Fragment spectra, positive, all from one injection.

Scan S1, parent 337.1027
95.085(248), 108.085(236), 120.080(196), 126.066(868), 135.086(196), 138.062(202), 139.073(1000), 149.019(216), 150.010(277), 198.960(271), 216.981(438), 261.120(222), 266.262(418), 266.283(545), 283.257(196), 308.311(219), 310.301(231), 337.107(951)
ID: Fragments with one fitting formula: 120.080 C8H10N+, 95.085 C7H11+. Often a marker: 120.080 (phenylalanine immonium); isomers are possible. Retention 6.2 min.

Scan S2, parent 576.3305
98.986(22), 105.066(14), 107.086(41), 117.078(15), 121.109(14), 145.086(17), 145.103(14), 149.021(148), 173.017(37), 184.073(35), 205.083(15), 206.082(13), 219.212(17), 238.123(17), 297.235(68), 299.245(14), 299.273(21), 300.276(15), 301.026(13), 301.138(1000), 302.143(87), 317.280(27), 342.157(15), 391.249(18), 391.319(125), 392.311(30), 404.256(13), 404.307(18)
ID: Formula candidates: C28H51NO9P+ (score 0.09, explains 97%). Retention 6.6 min.

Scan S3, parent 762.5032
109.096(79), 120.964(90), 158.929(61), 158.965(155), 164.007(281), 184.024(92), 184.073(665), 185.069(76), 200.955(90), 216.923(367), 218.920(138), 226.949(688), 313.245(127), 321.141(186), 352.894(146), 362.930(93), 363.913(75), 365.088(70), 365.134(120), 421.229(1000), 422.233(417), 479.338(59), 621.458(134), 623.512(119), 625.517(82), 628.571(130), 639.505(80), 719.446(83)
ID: C41H74NNaO8P+; most likely C41H74NO8P as [M+Na]+. No structure assigned. Likely class: Glycerophospholipids. A better scan would help confirm this. Retention 10.4 min.
Annotated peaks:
  625.517 C39H70NaO4+
  421.229 C18H39NaO7P+
  200.955 C4H3NaO6P+
  184.024 C7H6NO5+
  164.007 C2H8NNaO4P+

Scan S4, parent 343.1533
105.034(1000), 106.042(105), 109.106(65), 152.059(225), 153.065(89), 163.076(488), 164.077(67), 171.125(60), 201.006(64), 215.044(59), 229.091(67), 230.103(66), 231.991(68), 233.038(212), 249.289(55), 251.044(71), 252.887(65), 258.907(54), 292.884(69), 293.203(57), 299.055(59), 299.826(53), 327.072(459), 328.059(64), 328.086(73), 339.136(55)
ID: Likely Di(propylene glycol) dibenzoate, CC(COCC(C)OC(=O)c1ccccc1)OC(=O)c1ccccc1 or a close isomer (C20H22O5, [M+H]+). Retention 13.3 min.

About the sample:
Source given for the study: animalia
Mass spectrometer: maXis
Preparation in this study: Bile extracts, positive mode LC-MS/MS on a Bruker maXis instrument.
Material: bile
Method: positive mode LC-MS/MS, maXis
Title: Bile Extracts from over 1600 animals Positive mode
Tags: Bile Acids, Animals, Bile Salts
